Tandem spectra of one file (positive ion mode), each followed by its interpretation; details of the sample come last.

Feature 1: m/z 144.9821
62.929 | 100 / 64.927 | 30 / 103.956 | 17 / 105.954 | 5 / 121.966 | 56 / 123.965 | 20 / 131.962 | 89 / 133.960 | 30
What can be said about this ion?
Likely inorganic or metal-containing ion. Retention time: 1364 s.

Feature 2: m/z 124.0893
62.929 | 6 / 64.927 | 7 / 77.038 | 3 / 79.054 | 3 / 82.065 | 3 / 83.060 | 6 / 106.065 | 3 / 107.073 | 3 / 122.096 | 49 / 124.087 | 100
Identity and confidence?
Low-mass fragments fit 79.054 C6H7+. No confident formula. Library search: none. Retention time: 1365 s.

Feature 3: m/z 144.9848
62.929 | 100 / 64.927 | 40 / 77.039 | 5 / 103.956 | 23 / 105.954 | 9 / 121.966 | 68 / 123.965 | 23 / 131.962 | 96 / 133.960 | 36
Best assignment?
Likely inorganic or metal-containing ion. Retention time: 1368 s.

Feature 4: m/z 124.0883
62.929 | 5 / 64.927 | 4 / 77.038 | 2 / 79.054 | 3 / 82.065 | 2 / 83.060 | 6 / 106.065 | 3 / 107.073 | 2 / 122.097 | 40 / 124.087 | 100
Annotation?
Low-mass fragments fit 83.060 C4H7N2+, 79.054 C6H7+, 77.038 C6H5+. No confident formula. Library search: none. Retention time: 1372 s.

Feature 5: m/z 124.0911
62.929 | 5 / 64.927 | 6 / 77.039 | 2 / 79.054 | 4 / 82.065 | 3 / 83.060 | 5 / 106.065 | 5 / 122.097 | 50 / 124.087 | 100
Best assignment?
No confident formula. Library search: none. Retention time: 1374 s.

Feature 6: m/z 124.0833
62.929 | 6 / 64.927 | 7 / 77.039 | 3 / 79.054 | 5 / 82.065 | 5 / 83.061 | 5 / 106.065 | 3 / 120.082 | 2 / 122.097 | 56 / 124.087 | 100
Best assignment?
No confident formula. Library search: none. Retention time: 1376 s.

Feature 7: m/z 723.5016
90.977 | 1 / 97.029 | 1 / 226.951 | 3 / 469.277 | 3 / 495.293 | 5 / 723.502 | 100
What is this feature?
Best ion formula, uncertain: C39H72NaO10+. A better scan would help confirm this. Retention time: 1380 s.

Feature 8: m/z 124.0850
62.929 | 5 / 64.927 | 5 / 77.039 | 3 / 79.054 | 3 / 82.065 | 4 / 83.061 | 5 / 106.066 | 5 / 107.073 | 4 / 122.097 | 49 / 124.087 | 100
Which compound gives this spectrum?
No confident formula. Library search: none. Retention time: 1380 s.

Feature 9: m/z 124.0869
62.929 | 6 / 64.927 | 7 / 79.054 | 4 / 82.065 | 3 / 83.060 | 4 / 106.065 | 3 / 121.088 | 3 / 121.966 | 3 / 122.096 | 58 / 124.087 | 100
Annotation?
Best ion formula, uncertain: C6H10N3+. This spectrum alone may not be enough to confirm it. Retention time: 1382 s.

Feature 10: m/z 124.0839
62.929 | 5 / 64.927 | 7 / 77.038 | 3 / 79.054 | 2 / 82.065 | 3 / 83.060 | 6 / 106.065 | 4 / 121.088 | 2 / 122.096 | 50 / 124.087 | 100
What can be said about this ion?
No confident formula. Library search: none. Retention time: 1383 s.

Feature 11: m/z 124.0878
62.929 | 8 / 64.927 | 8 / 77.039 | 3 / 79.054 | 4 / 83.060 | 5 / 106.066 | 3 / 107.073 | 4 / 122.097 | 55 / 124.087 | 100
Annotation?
Best ion formula, uncertain: C6H10N3+. Retention time: 1385 s.

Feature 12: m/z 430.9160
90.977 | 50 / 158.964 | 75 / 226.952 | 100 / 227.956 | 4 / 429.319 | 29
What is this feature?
Likely inorganic or metal-containing ion. Retention time: 1387 s.

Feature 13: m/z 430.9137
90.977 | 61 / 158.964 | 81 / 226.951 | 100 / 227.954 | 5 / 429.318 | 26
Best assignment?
Likely inorganic or metal-containing ion. Retention time: 1391 s.

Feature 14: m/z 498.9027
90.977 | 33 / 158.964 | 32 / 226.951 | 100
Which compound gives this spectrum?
Likely inorganic or metal-containing ion. Retention time: 1393 s.

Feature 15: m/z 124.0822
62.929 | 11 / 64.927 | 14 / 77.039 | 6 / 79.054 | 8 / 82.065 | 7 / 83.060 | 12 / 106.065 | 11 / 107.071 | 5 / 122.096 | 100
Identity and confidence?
No confident formula. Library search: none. Retention time: 1394 s.

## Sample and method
Organism: Pseudo-nitzschia multistriata
Mass spectrometer: Bruker Daltonics maXis series
Medium: artificial sea water
Material: cell pellet endo-metabolites
Study: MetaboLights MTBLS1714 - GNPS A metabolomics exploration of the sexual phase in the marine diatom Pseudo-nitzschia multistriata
